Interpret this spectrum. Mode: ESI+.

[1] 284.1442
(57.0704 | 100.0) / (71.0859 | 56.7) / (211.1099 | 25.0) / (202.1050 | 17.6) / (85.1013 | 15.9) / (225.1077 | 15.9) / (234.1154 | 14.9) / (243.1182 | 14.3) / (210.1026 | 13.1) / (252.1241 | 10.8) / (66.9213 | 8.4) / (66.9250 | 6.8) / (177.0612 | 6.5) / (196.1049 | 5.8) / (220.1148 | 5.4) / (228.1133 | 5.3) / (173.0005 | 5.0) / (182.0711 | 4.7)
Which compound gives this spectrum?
By mass alone: 85.1013 C6H13+, 71.0859 C5H11+, 57.0704 C4H9+. Formula candidates: C18H22NS+ (score 0.12, explains 39%). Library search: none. Elutes at 20.1 min.

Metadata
Species: Lutibacter oceani
Acquired on: Q Exactive Plus
Preparation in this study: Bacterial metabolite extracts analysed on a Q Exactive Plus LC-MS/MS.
Sample: setting: Wadden Sea isolate; material: bacterial metabolite extract
Project: microbeMASST submission MPI Bremen
Tags: Bacteria, Metabolite extract
